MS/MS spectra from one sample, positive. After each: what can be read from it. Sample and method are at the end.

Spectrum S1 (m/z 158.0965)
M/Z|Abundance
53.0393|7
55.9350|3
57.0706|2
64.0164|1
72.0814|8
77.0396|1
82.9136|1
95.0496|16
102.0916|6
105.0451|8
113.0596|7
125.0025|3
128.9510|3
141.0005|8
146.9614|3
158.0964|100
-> Best ion formula, uncertain: C11H12N+. Possibly formed in the source. Retention time: 9.8 min.

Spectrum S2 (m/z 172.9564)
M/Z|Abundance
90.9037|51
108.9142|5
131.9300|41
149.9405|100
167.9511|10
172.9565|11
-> Reads as inorganic or metal-containing ion. Retention time: 9.9 min.

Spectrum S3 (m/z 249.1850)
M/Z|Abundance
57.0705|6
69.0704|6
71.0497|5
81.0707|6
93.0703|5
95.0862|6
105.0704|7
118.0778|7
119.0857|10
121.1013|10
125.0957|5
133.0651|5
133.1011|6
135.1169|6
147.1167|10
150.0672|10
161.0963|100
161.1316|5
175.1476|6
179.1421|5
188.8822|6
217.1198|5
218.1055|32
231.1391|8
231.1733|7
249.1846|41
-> Likely formula C16H24O2 ([M+H]+, ion C16H25O2+). Retention time: 9.9 min.
Peaks: m/z 249.1846 C16H25O2+ (precursor) | m/z 161.0963 C11H13O+ | m/z 150.0672 C9H10O2+• | m/z 147.1167 C11H15+ | m/z 135.1169 C10H15+ | m/z 133.1011 C10H13+ | m/z 133.0651 C9H9O+ | m/z 125.0957 C8H13O+ | m/z 121.1013 C9H13+ | m/z 119.0857 C9H11+ | m/z 105.0704 C8H9+ | m/z 95.0862 C7H11+ | m/z 93.0703 C7H9+ | m/z 81.0707 C6H9+ | m/z 71.0497 C4H7O+ | m/z 69.0704 C5H9+ | m/z 57.0705 C4H9+

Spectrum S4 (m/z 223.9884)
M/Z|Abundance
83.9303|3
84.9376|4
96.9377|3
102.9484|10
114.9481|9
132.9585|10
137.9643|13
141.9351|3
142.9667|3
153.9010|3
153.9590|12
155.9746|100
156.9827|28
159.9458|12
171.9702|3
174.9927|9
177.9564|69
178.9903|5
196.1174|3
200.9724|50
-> Reads as inorganic or metal-containing ion. Retention time: 9.9 min.

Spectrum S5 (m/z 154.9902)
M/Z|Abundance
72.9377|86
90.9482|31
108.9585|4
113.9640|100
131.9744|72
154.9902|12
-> Reads as inorganic or metal-containing ion. Retention time: 9.9 min.

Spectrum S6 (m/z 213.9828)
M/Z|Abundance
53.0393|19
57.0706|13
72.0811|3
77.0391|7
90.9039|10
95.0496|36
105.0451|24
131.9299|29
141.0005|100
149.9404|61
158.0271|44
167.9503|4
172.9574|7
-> Reads as inorganic or metal-containing ion. A better scan would help confirm this. Retention time: 9.9 min.

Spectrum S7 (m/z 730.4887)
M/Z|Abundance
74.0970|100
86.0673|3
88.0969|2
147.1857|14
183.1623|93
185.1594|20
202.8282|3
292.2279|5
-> Ranked ion formulas (unconfirmed): C42H68NO9+ (score 0.52, explains 63%). Top candidate: [M+H]+ of C42H67NO9. Assuming C42H68NO9+: fragments: 292.2279 C18H30NO2+, 74.0970 C4H12N+. Retention time: 10.0 min.

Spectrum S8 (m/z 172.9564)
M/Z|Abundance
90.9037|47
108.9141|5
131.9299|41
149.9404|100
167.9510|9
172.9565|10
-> Reads as inorganic or metal-containing ion. Retention time: 10.0 min.

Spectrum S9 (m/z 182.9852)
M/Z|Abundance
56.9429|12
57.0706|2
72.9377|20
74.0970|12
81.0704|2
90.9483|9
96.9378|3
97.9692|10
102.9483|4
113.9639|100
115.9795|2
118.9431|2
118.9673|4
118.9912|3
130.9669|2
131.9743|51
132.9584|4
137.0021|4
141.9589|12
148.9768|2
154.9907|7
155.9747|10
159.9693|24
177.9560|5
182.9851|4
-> Reads as inorganic or metal-containing ion. Retention time: 10.0 min.

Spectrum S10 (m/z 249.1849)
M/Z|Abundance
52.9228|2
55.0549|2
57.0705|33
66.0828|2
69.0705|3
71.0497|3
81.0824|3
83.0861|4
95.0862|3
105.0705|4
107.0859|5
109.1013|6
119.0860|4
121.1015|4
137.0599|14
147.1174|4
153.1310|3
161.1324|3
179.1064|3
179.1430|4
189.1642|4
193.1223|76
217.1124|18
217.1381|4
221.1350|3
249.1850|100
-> Likely 3',5'-Bis(tert-butyl)-4'-hydroxyacetophenone, CC(=O)c1cc(C(C)(C)C)c(O)c(C(C)(C)C)c1 (C16H24O2, [M+H]+). Retention time: 10.0 min.
Possible structures for C16H24O2 [M+H]+ (probability): 3',5'-Bis(tert-butyl)-4'-hydroxyacetophenone, CC(=O)c1cc(C(C)(C)C)c(O)c(C(C)(C)C)c1 (0.71) | 1-(3,5-ditert-butyl-2-hydroxyphenyl)ethanone, CC(=O)c1cc(C(C)(C)C)cc(C(C)(C)C)c1O (0.03) | 7-tert-butyl-2,2,8-trimethyl-3,4-dihydrochromen-6-ol, Cc1c2c(cc(O)c1C(C)(C)C)CCC(C)(C)O2 (0.03) | none of these (0.23)
Peaks: m/z 249.1850 C16H25O2+ (precursor) | m/z 193.1223 C12H17O2+ from *c1cc(C(C)=O)cc(C(C)(C)C)c1O | m/z 189.1642 C14H21+ | m/z 179.1430 C12H19O+ | m/z 161.1324 C12H17+ | m/z 147.1174 C11H15+ | m/z 137.0599 C8H9O2+ | m/z 121.1015 C9H13+ | m/z 119.0860 C9H11+ | m/z 109.1013 C8H13+ | m/z 107.0859 C8H11+ | m/z 105.0705 C8H9+ | m/z 95.0862 C7H11+ | m/z 83.0861 C6H11+ | m/z 71.0497 C4H7O+ | m/z 57.0705 C4H9+ from *C(C)(C)C

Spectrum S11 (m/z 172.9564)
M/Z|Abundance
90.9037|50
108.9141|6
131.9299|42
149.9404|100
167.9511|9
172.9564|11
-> Reads as inorganic or metal-containing ion. Retention time: 10.1 min.

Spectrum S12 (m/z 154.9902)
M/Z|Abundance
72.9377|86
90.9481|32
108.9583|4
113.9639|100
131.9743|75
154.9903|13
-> Reads as inorganic or metal-containing ion. Retention time: 10.1 min.

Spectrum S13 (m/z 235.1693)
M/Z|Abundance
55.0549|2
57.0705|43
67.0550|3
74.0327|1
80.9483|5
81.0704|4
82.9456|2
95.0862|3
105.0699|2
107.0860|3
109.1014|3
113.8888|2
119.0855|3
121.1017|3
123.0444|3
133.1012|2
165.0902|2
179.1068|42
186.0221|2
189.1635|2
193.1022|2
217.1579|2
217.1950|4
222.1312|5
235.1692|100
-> Likely 3,5-Ditert-butyl-4-hydroxybenzaldehyde, CC(C)(C)c1cc(C=O)cc(C(C)(C)C)c1O (C15H22O2, [M+H]+). Retention time: 10.1 min.
Possible structures for C15H22O2 [M+H]+ (probability): 3,5-Ditert-butyl-4-hydroxybenzaldehyde, CC(C)(C)c1cc(C=O)cc(C(C)(C)C)c1O (0.84) | 3,5-Di-tert-butylsalicylaldehyde, CC(C)(C)c1cc(C=O)c(O)c(C(C)(C)C)c1 (0.06) | none of these (0.10)
Peaks: m/z 235.1692 C15H23O2+ (precursor) | m/z 189.1635 C14H21+ | m/z 179.1068 C11H15O2+ from *c1cc(C=O)cc(C(C)(C)C)c1O | m/z 133.1012 C10H13+ | m/z 123.0444 C7H7O2+ | m/z 121.1017 C9H13+ | m/z 119.0855 C9H11+ | m/z 109.1014 C8H13+ | m/z 107.0860 C8H11+ | m/z 105.0699 C8H9+ | m/z 95.0862 C7H11+ | m/z 81.0704 C6H9+ | m/z 67.0550 C5H7+ | m/z 57.0705 C4H9+ from *C(C)(C)C | m/z 55.0549 C4H7+

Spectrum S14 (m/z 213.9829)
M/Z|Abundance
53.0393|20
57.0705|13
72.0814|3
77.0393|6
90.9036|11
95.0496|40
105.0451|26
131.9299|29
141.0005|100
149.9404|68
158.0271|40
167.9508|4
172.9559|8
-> Reads as inorganic or metal-containing ion. A better scan would help confirm this. Retention time: 10.1 min.

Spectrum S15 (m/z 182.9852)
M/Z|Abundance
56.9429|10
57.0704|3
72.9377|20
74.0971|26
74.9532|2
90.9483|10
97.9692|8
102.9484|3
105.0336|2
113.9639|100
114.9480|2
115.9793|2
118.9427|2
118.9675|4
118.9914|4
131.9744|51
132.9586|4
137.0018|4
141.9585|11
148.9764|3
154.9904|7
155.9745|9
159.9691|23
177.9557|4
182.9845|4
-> Reads as inorganic or metal-containing ion. Retention time: 10.1 min.

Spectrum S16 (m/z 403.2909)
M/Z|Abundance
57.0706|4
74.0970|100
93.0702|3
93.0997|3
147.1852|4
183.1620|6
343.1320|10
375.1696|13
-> By mass alone: 74.0970 C4H12N+. Ranked ion formulas (unconfirmed): C19H39N4O5+ (score 0.12, explains 53%). Retention time: 10.1 min.

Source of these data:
Source given for the study: environmental samples
Acquired on: Q Exactive
Preparation in this study: PPL solid-phase extraction of seawater DOM; stored at -80 C for two months; untargeted LC-MS/MS in positive mode on Q Exactive.
Material: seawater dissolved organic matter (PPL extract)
Method: LC-MS/MS positive mode, Q Exactive
Setting: shipboard incubation experiment
Dataset: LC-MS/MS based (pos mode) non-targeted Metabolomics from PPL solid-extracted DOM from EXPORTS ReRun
